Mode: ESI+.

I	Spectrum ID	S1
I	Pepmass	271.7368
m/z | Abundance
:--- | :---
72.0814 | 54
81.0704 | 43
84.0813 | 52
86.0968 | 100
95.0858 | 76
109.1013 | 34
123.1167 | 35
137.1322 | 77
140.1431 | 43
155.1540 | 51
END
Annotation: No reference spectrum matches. No formula scored well. RT 517 s.

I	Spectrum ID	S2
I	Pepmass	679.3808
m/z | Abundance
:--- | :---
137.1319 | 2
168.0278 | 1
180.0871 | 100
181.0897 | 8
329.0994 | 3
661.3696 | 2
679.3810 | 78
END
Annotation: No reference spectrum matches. Ranked ion formulas (unconfirmed): C35H55N2O11+ (score 0.24, explains 100%). RT 515 s.

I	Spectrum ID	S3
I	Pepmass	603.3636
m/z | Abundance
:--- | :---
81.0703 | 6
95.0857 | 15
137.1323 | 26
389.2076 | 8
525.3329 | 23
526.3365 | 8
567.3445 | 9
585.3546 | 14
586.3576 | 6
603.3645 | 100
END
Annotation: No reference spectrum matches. Ranked ion formulas (unconfirmed): C33H51N2O8+ (score 0.40, explains 100%); C29H57NaO9P+ (score 0.21, explains 100%). Losses from the precursor: H2O to 585.3546, 2 H2O to 567.3445. By mass alone: 95.0857 C7H11+, 81.0703 C6H9+. RT 537 s.

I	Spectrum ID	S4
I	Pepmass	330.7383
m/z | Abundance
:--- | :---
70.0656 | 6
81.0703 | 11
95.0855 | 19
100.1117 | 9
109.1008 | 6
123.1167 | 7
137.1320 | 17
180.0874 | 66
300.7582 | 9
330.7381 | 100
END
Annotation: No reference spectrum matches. No formula scored well. By mass alone: 109.1008 C8H13+, 100.1117 C6H14N+, 95.0855 C7H11+, 81.0703 C6H9+, 70.0656 C4H8N+. RT 523 s.

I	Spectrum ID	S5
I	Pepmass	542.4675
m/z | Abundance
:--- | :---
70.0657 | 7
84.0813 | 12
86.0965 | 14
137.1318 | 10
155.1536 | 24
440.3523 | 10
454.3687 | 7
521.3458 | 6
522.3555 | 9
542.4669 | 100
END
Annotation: Tentative composition C34H60N3O2+. RT 516 s.
Annotated peaks: 542.4669 C34H60N3O2+ (precursor) | 454.3687 C30H48NO2+ | 440.3523 C29H46NO2+ | 155.1536 C9H19N2+ | 86.0965 C5H12N+ | 84.0813 C5H10N+ | 70.0657 C4H8N+

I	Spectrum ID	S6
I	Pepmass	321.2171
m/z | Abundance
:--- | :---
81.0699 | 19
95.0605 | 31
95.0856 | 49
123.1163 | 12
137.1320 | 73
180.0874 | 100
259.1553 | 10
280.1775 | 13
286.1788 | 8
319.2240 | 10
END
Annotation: Tentative composition C18H29N2O3+. RT 528 s.
Annotated peaks: 286.1788 C18H24NO2+ | 95.0856 C7H11+ | 95.0605 C5H7N2+ | 81.0699 C6H9+

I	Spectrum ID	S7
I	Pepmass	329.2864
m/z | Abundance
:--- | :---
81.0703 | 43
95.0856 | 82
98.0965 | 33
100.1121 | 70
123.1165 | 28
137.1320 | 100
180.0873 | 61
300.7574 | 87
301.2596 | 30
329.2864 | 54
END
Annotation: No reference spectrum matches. No formula scored well. By mass alone: 100.1121 C6H14N+, 98.0965 C6H12N+, 95.0856 C7H11+, 81.0703 C6H9+. RT 526 s.

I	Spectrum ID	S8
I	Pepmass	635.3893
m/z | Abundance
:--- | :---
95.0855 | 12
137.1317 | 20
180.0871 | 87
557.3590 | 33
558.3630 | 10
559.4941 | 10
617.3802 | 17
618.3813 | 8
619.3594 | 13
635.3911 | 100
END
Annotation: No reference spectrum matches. Ranked ion formulas (unconfirmed): C34H55N2O9+ (score 0.64, explains 79%). If right, neutral C34H54N2O9, [M+H]+. If C34H55N2O9+: fragments: 619.3594 C33H51N2O9+, 617.3802 C34H53N2O8+, 557.3590 C32H49N2O6+, 180.0871 C6H14NO5+, 95.0855 C7H11+. Losses from the precursor: H2O to 617.3802. RT 533 s.

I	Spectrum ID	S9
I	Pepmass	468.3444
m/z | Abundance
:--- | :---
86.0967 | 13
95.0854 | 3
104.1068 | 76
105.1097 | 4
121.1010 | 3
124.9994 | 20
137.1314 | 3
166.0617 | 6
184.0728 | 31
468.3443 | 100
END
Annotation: A weak lead: LPC O-15:0, C23H50NO6P, [M+H]+. RT 554 s.
Annotated peaks: 468.3443 C23H51NO6P+ (precursor) | 184.0728 C5H15NO4P+ | 166.0617 C5H13NO3P+ | 124.9994 C2H6O4P+ | 104.1068 C5H14NO+ | 95.0854 C7H11+ | 86.0967 C5H12N+

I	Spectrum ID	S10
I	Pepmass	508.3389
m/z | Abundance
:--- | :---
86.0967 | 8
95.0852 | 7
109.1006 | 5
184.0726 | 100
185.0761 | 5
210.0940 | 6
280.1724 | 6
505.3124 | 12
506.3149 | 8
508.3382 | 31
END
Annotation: Probably LPC 17:1, C25H50NO7P, as [M+H]+. RT 550 s.
Annotated peaks: 508.3382 C25H51NO7P+ (precursor) | 184.0726 C5H15NO4P+ | 109.1006 C8H13+ | 95.0852 C7H11+ | 86.0967 C5H12N+

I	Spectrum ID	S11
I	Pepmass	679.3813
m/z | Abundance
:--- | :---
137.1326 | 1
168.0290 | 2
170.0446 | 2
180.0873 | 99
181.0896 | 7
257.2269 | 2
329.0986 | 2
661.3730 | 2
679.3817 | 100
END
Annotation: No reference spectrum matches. Ranked ion formulas (unconfirmed): C35H55N2O11+ (score 0.16, explains 100%). RT 520 s.

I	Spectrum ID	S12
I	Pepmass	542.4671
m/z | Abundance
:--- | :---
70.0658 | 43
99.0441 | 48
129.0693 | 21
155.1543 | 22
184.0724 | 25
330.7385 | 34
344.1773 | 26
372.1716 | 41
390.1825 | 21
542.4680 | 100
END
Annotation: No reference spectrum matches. No formula scored well. By mass alone: 155.1543 C9H19N2+, 129.0693 C10H9+, 70.0658 C4H8N+. RT 528 s.

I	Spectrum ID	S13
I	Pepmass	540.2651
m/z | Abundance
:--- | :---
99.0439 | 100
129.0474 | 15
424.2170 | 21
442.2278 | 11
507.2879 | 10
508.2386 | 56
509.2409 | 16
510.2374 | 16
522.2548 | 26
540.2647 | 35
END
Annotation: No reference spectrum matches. No formula scored well. Losses from the precursor: H2O to 522.2548, CH4O to 508.2386. RT 522 s.

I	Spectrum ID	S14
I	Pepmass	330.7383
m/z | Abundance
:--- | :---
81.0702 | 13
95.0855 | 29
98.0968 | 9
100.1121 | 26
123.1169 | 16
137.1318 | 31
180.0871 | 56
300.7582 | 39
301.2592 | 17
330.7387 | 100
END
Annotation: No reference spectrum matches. No formula scored well. By mass alone: 100.1121 C6H14N+, 98.0968 C6H12N+, 95.0855 C7H11+, 81.0702 C6H9+. RT 524 s.

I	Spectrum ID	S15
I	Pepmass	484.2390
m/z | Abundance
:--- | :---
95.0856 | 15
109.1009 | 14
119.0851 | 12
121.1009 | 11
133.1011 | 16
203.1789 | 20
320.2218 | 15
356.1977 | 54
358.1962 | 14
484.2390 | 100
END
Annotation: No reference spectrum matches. No formula scored well. By mass alone: 133.1011 C10H13+, 119.0851 C9H11+, 109.1009 C8H13+, 95.0856 C7H11+. RT 515 s.

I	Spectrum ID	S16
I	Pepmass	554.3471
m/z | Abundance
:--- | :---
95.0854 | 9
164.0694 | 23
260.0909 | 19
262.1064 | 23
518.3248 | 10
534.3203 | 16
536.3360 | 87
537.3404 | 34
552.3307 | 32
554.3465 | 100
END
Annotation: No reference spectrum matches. Ranked ion formulas (unconfirmed): C33H48NO6+ (score 0.67, explains 90%); C26H53NO9P+ (score 0.26, explains 97%). If C33H48NO6+: peaks explained: 536.3360 C33H46NO5+, 518.3248 C33H44NO4+, 262.1064 C14H16NO4+, 260.0909 C14H14NO4+, 164.0694 C9H10NO2+, 95.0854 C7H11+. Losses from the precursor: H2O to 536.3360, 2 H2O to 518.3248. RT 514 s.

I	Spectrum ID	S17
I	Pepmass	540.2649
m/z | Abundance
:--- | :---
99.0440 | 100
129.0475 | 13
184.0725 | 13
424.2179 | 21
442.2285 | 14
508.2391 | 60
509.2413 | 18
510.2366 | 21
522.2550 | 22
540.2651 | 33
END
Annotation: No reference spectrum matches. No formula scored well. Losses from the precursor: H2O to 522.2550, CH4O to 508.2391. RT 521 s.

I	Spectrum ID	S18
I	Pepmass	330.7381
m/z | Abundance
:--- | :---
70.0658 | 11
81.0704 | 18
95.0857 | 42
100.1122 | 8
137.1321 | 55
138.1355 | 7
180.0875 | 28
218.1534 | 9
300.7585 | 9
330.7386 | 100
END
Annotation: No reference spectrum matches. No formula scored well. By mass alone: 100.1122 C6H14N+, 95.0857 C7H11+, 81.0704 C6H9+, 70.0658 C4H8N+. RT 529 s.

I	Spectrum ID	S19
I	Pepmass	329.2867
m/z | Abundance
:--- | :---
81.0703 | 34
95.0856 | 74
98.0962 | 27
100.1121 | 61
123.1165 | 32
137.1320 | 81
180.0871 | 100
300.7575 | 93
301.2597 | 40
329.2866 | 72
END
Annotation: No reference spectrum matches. No formula scored well. By mass alone: 100.1121 C6H14N+, 98.0962 C6H12N+, 95.0856 C7H11+, 81.0703 C6H9+. RT 524 s.

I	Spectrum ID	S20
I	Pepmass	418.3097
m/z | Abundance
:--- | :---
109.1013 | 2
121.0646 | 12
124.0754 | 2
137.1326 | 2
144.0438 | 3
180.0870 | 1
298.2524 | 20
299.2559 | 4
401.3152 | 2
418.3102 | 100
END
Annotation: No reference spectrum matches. No formula scored well. By mass alone: 109.1013 C8H13+. RT 531 s.

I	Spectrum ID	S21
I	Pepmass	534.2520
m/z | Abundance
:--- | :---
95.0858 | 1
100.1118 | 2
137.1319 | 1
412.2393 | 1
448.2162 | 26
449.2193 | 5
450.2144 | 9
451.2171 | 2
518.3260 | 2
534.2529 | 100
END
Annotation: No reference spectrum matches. Ranked ion formulas (unconfirmed): C24H40NO12+ (score 0.21, explains 81%). By mass alone: 100.1118 C6H14N+, 95.0858 C7H11+. RT 519 s.

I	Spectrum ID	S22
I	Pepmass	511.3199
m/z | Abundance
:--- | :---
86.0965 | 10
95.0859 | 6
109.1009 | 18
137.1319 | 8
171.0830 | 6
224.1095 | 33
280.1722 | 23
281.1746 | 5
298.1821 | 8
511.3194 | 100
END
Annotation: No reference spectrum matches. Ranked ion formulas (unconfirmed): C27H47N2O5S+ (score 0.21, explains 90%). By mass alone: 109.1009 C8H13+, 95.0859 C7H11+, 86.0965 C5H12N+. RT 542 s.

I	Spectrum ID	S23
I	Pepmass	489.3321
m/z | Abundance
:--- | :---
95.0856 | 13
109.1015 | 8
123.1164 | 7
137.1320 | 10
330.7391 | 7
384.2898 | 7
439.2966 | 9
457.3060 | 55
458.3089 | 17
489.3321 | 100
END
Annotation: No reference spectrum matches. No formula scored well. Losses from the precursor: CH4O to 457.3060. By mass alone: 109.1015 C8H13+, 95.0856 C7H11+. RT 529 s.

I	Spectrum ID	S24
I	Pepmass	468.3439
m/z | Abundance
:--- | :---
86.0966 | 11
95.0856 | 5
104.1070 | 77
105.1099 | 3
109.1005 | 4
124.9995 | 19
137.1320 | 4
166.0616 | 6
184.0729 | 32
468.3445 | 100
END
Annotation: A weak lead: LPC O-15:0, C23H50NO6P, [M+H]+. A better scan would help confirm this. RT 552 s.
Annotated peaks: 468.3445 C23H51NO6P+ (precursor) | 184.0729 C5H15NO4P+ | 166.0616 C5H13NO3P+ | 124.9995 C2H6O4P+ | 109.1005 C8H13+ | 104.1070 C5H14NO+ | 95.0856 C7H11+ | 86.0966 C5H12N+

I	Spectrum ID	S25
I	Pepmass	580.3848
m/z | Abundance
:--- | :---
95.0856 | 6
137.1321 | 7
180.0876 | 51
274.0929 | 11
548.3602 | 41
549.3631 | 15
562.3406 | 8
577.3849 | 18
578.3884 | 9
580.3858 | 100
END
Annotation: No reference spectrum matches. No formula scored well. Losses from the precursor: CH4O to 548.3602. By mass alone: 95.0856 C7H11+. RT 531 s.

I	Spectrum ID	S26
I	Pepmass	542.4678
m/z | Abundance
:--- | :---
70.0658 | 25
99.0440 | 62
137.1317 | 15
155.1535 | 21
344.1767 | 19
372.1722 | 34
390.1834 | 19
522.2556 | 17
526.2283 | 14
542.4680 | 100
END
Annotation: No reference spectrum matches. No formula scored well. By mass alone: 155.1535 C9H19N2+, 70.0658 C4H8N+. RT 526 s.

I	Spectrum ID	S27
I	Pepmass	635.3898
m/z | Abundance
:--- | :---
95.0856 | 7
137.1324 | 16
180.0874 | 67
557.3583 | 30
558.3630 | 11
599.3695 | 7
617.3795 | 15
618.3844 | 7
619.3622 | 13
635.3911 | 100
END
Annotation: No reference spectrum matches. Ranked ion formulas (unconfirmed): C34H55N2O9+ (score 0.31, explains 97%). Losses from the precursor: H2O to 617.3795, 2 H2O to 599.3695. By mass alone: 95.0856 C7H11+. RT 531 s.

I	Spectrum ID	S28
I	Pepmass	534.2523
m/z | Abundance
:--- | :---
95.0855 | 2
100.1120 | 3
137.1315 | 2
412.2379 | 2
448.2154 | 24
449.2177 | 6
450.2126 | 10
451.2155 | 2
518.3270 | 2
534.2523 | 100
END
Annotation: Tentative composition C24H40NO12+. Another ion of the same compound would help confirm this. RT 521 s.
Annotated peaks: 534.2523 C24H40NO12+ (precursor) | 450.2126 C23H32NO8+ | 448.2154 C20H34NO10+ | 95.0855 C7H11+

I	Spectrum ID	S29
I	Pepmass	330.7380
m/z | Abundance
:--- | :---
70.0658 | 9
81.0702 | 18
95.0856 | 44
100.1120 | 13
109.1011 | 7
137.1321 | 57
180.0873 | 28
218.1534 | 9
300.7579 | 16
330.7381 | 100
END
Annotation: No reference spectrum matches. No formula scored well. By mass alone: 109.1011 C8H13+, 100.1120 C6H14N+, 95.0856 C7H11+, 81.0702 C6H9+, 70.0658 C4H8N+. RT 527 s.

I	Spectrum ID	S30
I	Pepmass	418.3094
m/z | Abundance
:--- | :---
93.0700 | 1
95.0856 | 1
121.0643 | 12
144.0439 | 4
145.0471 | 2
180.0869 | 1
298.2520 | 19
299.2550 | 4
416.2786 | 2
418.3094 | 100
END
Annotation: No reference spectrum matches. No formula scored well. By mass alone: 95.0856 C7H11+, 93.0700 C7H9+. RT 528 s.

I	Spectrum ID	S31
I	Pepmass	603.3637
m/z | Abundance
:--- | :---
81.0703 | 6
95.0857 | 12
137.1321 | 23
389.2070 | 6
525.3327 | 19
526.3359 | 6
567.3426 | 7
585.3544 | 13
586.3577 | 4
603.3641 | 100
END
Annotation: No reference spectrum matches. Ranked ion formulas (unconfirmed): C31H56O9P+ (score 0.59, explains 95%); C33H51N2O8+ (score 0.29, explains 100%); C36H52NaO6+ (score 0.09, explains 95%). If right, neutral C31H55O9P, [M+H]+. If C31H56O9P+: fragment formulas: 585.3544 C31H54O8P+, 567.3426 C31H52O7P+, 525.3327 C29H50O6P+, 389.2070 C19H34O6P+, 95.0857 C7H11+, 81.0703 C6H9+. Losses from the precursor: H2O to 585.3544, 2 H2O to 567.3426. RT 536 s.

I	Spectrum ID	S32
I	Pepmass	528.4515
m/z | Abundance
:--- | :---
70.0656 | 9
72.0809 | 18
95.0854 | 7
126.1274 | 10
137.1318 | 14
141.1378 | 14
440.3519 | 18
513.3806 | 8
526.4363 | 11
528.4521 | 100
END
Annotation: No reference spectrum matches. Ranked ion formulas (unconfirmed): C33H58N3O2+ (score 0.26, explains 82%). By mass alone: 141.1378 C8H17N2+, 126.1274 C8H16N+, 95.0854 C7H11+, 72.0809 C4H10N+, 70.0656 C4H8N+. RT 543 s.

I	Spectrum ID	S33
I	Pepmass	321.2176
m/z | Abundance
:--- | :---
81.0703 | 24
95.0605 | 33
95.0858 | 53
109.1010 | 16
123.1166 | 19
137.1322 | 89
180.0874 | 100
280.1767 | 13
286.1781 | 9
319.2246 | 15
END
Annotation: Tentative composition C18H29N2O3+. RT 530 s.
Annotated peaks: 286.1781 C18H24NO2+ | 109.1010 C8H13+ | 95.0858 C7H11+ | 95.0605 C5H7N2+ | 81.0703 C6H9+

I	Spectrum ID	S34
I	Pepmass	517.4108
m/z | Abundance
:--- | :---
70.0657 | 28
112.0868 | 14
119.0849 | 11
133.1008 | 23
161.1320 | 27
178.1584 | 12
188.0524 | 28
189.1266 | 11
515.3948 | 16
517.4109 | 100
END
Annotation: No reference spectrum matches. No formula scored well. By mass alone: 161.1320 C12H17+, 133.1008 C10H13+, 70.0657 C4H8N+. RT 552 s.

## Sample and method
Species: Tethya (sponge)
Study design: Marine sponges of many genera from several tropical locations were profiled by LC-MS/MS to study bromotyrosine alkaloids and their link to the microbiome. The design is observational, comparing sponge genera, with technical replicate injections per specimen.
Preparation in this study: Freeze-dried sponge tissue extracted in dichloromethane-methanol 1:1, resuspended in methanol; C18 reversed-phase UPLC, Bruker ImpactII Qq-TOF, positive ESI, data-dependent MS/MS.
Sample metadata: material: frozen sponge tissue; setting: Solomon Islands; method: C18 reversed phase, positive ESI, Bruker ImpactII Qq-TOF; extract: dichloromethane-methanol (1:1)
Project: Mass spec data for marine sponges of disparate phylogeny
